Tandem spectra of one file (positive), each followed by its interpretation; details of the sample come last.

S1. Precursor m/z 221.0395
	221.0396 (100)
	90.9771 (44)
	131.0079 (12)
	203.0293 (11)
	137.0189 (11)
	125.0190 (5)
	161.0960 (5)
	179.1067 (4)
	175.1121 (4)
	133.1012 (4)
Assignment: Precursor loses H2O to 203.0293. Tentative formulas, best first: C8H14O3PS+ (score 0.35, explains 64%). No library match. Eluted at 1.2 min.

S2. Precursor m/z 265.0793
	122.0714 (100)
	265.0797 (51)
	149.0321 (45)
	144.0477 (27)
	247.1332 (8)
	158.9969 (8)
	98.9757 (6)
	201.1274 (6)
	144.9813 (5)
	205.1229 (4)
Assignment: Ion formula C10H14N2NaO5+; adduct and structure open. Eluted at 1.2 min.

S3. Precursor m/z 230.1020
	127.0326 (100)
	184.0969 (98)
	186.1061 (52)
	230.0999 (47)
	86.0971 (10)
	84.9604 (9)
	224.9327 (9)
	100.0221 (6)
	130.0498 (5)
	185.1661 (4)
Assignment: Tentative composition C10H16NO5+. Eluted at 1.3 min.

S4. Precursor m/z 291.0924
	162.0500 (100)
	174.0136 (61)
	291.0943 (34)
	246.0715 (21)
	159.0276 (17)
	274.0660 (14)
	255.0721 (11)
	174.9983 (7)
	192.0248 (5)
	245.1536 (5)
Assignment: Precursor loses NH3 to 274.0660, 2 H2O to 255.0721, CH3NO to 246.0715, C5H7NO3 to 162.0500. Tentative formulas, best first: C11H20N2O3PS+ (score 0.22, explains 75%). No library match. Eluted at 1.3 min.

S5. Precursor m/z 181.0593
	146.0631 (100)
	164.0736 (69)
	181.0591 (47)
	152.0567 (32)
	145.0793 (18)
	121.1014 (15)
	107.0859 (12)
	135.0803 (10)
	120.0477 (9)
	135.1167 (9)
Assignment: Formula: undetermined. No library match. Eluted at 1.3 min.

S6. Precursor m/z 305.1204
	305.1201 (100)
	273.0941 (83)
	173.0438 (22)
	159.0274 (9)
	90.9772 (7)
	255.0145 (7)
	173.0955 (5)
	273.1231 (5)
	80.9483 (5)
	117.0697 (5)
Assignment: Precursor loses CH4O to 273.0941. Low-mass fragments fit 117.0697 C9H9+. Tentative formulas, best first: C17H21O3S+ (score 0.41, explains 42%). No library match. Eluted at 1.3 min.

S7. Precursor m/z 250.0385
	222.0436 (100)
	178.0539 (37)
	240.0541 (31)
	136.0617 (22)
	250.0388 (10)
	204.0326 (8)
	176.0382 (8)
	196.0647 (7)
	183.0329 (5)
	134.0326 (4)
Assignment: Probably not a sample metabolite as such: calcium adduct ion, CaC10H12NO4+. Confidence 0.94. Eluted at 1.5 min.

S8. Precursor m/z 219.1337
	132.1019 (100) (C6H14NO2+ loss of C3H5NO2)
	86.0969 (85) (C5H12N+)
	173.1284 (55) (C8H17N2O2+ loss of CH2O2)
	219.1340 (24) (C9H19N2O4+ (precursor))
	82.9455 (14)
	201.1232 (12) (C9H17N2O3+ loss of H2O)
	87.0556 (9) (C3H7N2O+)
	173.0965 (5)
	128.1074 (5) (C7H14NO+ loss of C2H5NO3)
	159.1173 (5)
Assignment: [M+H]+ of C9H18N2O4; a weak lead is Serylleucine, CC(C)CC(NC(=O)C(N)CO)C(=O)O or something close to it. Likely class: Carboxylic acids and derivatives. Confidence 0.69. Eluted at 1.8 min.
Chance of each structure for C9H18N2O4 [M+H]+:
- Serylleucine, CC(C)CC(NC(=O)C(N)CO)C(=O)O: 0.69
- Ser-Ile, CCC(C)C(NC(=O)C(N)CO)C(=O)O: 0.05
- not listed: 0.26

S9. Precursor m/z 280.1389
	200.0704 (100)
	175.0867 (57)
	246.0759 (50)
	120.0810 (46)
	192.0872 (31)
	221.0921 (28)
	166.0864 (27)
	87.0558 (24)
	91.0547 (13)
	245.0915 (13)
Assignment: Tentative composition C11H22NO7+. This spectrum alone may not be enough to confirm it. Some main peaks are unassigned, so the spectrum may be mixed. Eluted at 2.5 min.

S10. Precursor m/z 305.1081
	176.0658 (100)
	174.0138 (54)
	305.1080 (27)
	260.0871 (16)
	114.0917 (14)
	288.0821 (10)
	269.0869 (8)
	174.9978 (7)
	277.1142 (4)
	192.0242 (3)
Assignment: Precursor loses NH3 to 288.0821, CH3NO to 260.0871, C5H7NO3 to 176.0658. Tentative formulas, best first: C12H22N2O3PS+ (score 0.76, explains 89%). The first would be C12H21N2O3PS as [M+H]+. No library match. Eluted at 2.5 min.

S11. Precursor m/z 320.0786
	320.0781 (100) (C11H15N5NaO3S+ (precursor))
	158.0438 (28) (C5H5N5Na+)
	143.1182 (25)
	161.0925 (15) (C6H13N2O3+)
	86.0969 (12) (C5H12N+)
	189.0872 (10) (C8H12N3NaO+•)
	251.0888 (7)
	116.0711 (7) (C5H10NO2+)
	132.1025 (6)
	96.0916 (5)
Assignment: Likely 5'-methylthioadenosine, CSCC1OC(n2cnc3c(N)ncnc32)C(O)C1O (C11H15N5O3S, [M+Na]+). This ion alone may not settle the call. Confidence 0.74. Eluted at 2.6 min.

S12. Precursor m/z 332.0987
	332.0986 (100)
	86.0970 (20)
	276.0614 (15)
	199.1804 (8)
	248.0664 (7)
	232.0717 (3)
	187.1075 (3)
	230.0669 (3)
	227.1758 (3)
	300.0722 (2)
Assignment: Precursor loses CH4O to 300.0722. Low-mass fragments fit 86.0970 C5H12N+. Often a marker: 86.0970 (leucine or isoleucine immonium); isomers are possible. Formula: undetermined. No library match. Eluted at 2.6 min.

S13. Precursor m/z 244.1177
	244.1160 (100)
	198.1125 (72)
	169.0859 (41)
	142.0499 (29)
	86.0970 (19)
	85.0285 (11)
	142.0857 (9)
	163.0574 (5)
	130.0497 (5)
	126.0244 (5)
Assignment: Precursor loses CH2O2 to 198.1125, C2H5NO2 to 169.0859. Tentative formulas, best first: C11H18NO5+ (score 0.92, explains 59%). The first would be C11H17NO5 as [M+H]+. If C11H18NO5+: fragment formulas: 198.1125 C10H16NO3+, 169.0859 C9H13O3+, 142.0857 C7H12NO2+, 142.0499 C6H8NO3+, 130.0497 C5H8NO3+, 86.0970 C5H12N+, 85.0285 C4H5O2+. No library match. Eluted at 2.7 min.

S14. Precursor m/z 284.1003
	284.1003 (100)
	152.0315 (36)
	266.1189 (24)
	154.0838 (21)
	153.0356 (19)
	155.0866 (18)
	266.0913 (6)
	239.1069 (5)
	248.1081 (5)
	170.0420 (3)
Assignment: Tentative composition C13H15N3NaO3+. This ion alone may not settle the call. Eluted at 2.7 min.

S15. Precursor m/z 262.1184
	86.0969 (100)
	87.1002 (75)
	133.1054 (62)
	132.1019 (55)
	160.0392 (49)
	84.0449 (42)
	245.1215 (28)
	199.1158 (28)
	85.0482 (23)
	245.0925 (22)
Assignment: [M+H]+ of C13H15N3O3; a weak lead is Glycyl-tryptophan, NCC(=O)NC(Cc1c[nH]c2ccccc12)C(=O)O or something close to it. Eluted at 2.7 min.

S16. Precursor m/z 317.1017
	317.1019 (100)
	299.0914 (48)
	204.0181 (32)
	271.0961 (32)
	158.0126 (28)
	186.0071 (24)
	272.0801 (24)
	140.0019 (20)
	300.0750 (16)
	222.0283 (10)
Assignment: Precursor loses NH3 to 300.0750, H2O to 299.0914, CH3NO to 272.0801, CH2O2 to 271.0961. Formula: undetermined. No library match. Eluted at 2.7 min.

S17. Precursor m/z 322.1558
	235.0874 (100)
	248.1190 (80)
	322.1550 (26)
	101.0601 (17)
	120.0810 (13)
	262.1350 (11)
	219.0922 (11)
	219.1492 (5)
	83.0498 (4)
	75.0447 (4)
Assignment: Precursor loses C2H4O2 to 262.1350. Tentative formulas, best first: C16H21FN3O3+ (score 0.77, explains 88%); C19H20N3O2+ (score 0.18, explains 86%). The first would be C16H20FN3O3 as [M+H]+. If C16H21FN3O3+: assigned ions: 262.1350 C14H17FN3O+, 235.0874 C12H12FN2O2+, 219.1492 C13H19N2O+, 120.0810 C8H10N+, 101.0601 C5H9O2+, 83.0498 C5H7O+. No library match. Eluted at 3.0 min.

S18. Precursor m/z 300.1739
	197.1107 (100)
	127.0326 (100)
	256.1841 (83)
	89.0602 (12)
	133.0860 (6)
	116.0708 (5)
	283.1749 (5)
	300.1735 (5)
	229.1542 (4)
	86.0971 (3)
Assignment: Precursor loses CO2 to 256.1841. Tentative formulas, best first: C14H26N3O2S+ (score 0.81, explains 81%). The first would be C14H25N3O2S as [M+H]+. If C14H26N3O2S+: assigned ions: 256.1841 C13H26N3S+, 197.1107 C10H17N2S+, 127.0326 C5H7N2S+, 116.0708 C5H10NO2+. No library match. Eluted at 3.0 min.

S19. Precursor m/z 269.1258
	210.0524 (100) (C11H9NNaO2+ loss of C3H9N)
	182.0576 (82) (C10H9NNaO+ loss of C4H9NO)
	269.1258 (30) (C14H18N2NaO2+ (precursor))
	80.9485 (12)
	93.0705 (3)
	251.1292 (3)
	227.1424 (3)
Assignment: Ion C14H18N2NaO2+, likely [M+Na]+ of C14H18N2O2; structure open. Confidence 0.73. Eluted at 3.1 min.

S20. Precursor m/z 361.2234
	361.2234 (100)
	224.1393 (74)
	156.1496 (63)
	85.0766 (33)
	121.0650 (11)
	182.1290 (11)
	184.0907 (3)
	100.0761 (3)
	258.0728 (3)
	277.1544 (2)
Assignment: Tentative formulas, best first: C19H29N4O3+ (score 0.75, explains 84%). The first would be C19H28N4O3 as [M+H]+. If C19H29N4O3+: assigned ions: 224.1393 C11H18N3O2+, 182.1290 C9H16N3O+, 156.1496 C8H18N3+, 121.0650 C8H9O+, 85.0766 C4H9N2+. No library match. Eluted at 3.2 min.

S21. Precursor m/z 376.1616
	376.1613 (100) (C17H22N5O5+ (precursor))
	155.0926 (54) (C6H11N4O+)
	220.0603 (33) (C11H10NO4+)
	129.1135 (18) (C5H13N4+)
	361.1378 (11) (C16H19N5O5+•)
	358.1503 (8) (C17H20N5O4+ loss of H2O)
	139.0978 (6) (C6H11N4+)
	112.0873 (3) (C5H10N3+)
	132.0439 (3) (C8H6NO+)
	84.0561 (2) (C3H6N3+)
Assignment: Tentative composition C17H22N5O5+. Confidence 0.55. Eluted at 3.3 min.

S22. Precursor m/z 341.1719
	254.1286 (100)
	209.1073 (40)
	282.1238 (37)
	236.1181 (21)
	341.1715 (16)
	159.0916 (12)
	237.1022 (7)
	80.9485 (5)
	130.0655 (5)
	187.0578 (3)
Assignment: Low-mass fragments fit 159.0916 C10H11N2+. Tentative formulas, best first: C17H21N6O2+ (score 0.47, explains 76%). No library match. Eluted at 4.1 min.

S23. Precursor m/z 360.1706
	289.0968 (100) (C18H13N2O2+ loss of C4H9N)
	343.1440 (71) (C22H19N2O2+ loss of NH3)
	360.1699 (47) (C22H22N3O2+ (precursor))
	201.1235 (35)
	86.0970 (25) (C5H12N+)
	229.1189 (6)
	274.0865 (6) (C18H12NO2+ loss of C4H10N2)
	204.0655 (5)
	201.1421 (5)
	141.1024 (4) (C7H13N2O+)
Assignment: Tentative composition C22H22N3O2+. Confidence 0.74. Eluted at 4.2 min.

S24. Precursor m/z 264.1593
	205.0858 (100) (C12H13O3+ loss of C3H9N)
	161.0596 (12) (C10H9O2+)
	264.1592 (12) (C15H22NO3+ (precursor))
	133.0648 (7) (C9H9O+)
Assignment: Ion C15H22NO3+, likely [M]+ of C15H22NO3; structure open. Confidence 0.86. Eluted at 4.3 min.
Chance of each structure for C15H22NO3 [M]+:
- COc1ccc(C=CC(=O)OCC[N+](C)(C)C)cc1: 0.08
- COc1ccccc1C=CC(=O)OCC[N+](C)(C)C (in silico): 0.03
- not listed: 0.89

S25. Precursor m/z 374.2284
	86.0970 (100) (C5H12N+)
	243.1339 (14) (C11H19N2O4+)
	245.1858 (12) (C12H25N2O3+)
	215.1387 (3)
	84.0450 (2)
	197.1287 (2)
	132.1019 (2)
Assignment: [M+H]+ of C17H31N3O6; a weak lead is CC(C)CC(NC(=O)C(CC(C)C)NC(=O)CCC(N)C(=O)O)C(=O)O or something close to it. Likely class: Carboxylic acids and derivatives. Confidence 0.52. Eluted at 4.4 min.
Chance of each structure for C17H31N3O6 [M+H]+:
- CC(C)CC(NC(=O)C(CC(C)C)NC(=O)CCC(N)C(=O)O)C(=O)O: 0.41
- CCCCC(NC(=O)C(CC(C)C)NC(=O)CCC(N)C(=O)O)C(=O)O: 0.04
- not listed: 0.55

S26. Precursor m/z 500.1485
	272.0677 (100)
	397.0852 (96) (C20H17N2O5S+)
	456.1587 (84) (C23H26N3O5S+ loss of CO2)
	273.0756 (72)
	303.0320 (57) (C15H11O5S+)
	184.0903 (14) (C8H14N3S+)
	275.0367 (7)
	243.0656 (5)
	185.0983 (3)
	315.0320 (3)
Assignment: Tentative composition C24H26N3O7S+. Confidence 0.56. Eluted at 4.6 min.
Chance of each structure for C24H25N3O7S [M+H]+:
- COCCN1C(=O)C(=O)C(=C(O)c2cccc(S(=O)(=O)N(C)C)c2)C12C(=O)N(C)c1ccccc12: 0.22
- COCCN1C(=O)C(=O)C(=C(O)c2ccc(S(=O)(=O)N(C)C)cc2)C12C(=O)N(C)c1ccccc12: 0.07
- not listed: 0.71

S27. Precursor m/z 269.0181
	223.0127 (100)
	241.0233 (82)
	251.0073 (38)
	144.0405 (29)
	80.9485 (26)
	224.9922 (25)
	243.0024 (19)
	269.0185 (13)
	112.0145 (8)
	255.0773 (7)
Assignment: Reads as metal adduct ion. Confidence 0.65. Eluted at 4.8 min.

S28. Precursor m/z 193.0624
	136.9999 (100) (C3H6O4P+ loss of C4H8)
	109.0052 (22) (C2H6O3P+ loss of C5H8O)
	165.0311 (12) (C5H10O4P+ loss of C2H4)
	98.9846 (2)
Assignment: Tentative composition C7H14O4P+. Confidence 0.73. Eluted at 4.9 min.
Chance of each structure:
- 3-diethoxyphosphorylpropanoic acid, CCOP(=O)(CCC(=O)O)OCC as [M+H-H2O]+: 0.07
- 3-diethoxyphosphorylprop-2-enal, CCOP(=O)(C=CC=O)OCC as [M+H]+: 0.04
- not listed: 0.89

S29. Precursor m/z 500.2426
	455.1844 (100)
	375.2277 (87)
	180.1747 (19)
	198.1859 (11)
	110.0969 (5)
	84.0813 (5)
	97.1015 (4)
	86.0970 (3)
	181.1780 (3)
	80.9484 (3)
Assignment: Low-mass fragments fit 110.0969 C7H12N+. Tentative formulas, best first: C23H38N3O7S+ (score 0.45, explains 82%). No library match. Eluted at 5.2 min.

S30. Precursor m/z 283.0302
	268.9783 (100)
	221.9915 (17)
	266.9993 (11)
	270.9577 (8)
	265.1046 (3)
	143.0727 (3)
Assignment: Reads as inorganic or metal-containing ion. Confidence 0.80. Eluted at 5.5 min.

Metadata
Source given for the study: environmental samples
Mass spectrometer: Q Exactive
Preparation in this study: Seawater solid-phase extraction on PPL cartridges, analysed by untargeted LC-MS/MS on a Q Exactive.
Extract: PPL solid-phase extraction
Material: coastal sea water DOM
Dataset: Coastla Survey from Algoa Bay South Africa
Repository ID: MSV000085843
